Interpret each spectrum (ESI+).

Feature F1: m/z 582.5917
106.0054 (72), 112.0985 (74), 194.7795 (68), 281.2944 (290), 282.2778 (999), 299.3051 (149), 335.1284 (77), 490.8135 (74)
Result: Fragments: 282.2778 C18H36NO+, 281.2944 C18H37N2+. Tentative composition C36H76N3O2+. Observed at 11.2 min.
Structure candidates for C36H72N2O2 [M+NH4]+, most likely first: N-[2-(hexadecanoylamino)ethyl]octadecanamide, CCCCCCCCCCCCCCCCCC(=O)NCCNC(=O)CCCCCCCCCCCCCCC (43%); not listed (57%)

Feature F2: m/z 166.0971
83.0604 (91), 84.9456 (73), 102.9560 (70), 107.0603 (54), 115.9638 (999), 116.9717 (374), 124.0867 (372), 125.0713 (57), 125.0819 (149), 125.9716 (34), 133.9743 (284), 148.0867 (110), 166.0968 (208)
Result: Precursor loses H2O to 148.0867, C2H2O to 124.0867. The ion is C8H12N3O+. This scan alone may not settle the call. Much of the strong signal is not assigned to this ion. Observed at 11.3 min.

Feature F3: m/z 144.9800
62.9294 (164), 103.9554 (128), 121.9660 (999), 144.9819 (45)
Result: Likely inorganic or metal-containing ion. This scan alone may not settle the call. Observed at 11.3 min.

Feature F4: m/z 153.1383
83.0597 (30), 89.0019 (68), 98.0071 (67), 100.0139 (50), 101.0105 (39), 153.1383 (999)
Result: Tentative composition C9H17N2+. Observed at 11.4 min.

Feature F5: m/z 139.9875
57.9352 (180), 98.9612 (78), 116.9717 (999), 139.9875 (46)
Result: Likely inorganic or metal-containing ion. Observed at 11.5 min.

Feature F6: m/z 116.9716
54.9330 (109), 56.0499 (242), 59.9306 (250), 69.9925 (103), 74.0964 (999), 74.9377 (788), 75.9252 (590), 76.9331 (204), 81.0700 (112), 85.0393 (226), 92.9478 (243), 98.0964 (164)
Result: Likely inorganic or metal-containing ion. Observed at 11.5 min.

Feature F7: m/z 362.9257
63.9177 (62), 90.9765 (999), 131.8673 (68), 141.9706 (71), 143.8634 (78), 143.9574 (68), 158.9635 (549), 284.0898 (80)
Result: Likely inorganic or metal-containing ion. Observed at 11.5 min.

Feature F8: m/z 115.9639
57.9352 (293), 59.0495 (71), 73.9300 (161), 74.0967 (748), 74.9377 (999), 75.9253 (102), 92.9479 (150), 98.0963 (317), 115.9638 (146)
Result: Likely inorganic or metal-containing ion. Observed at 11.6 min.

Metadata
Source: Mus musculus
Instrument: Q Exactive
Preparation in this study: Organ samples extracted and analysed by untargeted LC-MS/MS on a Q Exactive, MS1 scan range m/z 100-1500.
Sample metadata: sex: female
Data set: ABX 3D Mouse Plates 22-28
Accession: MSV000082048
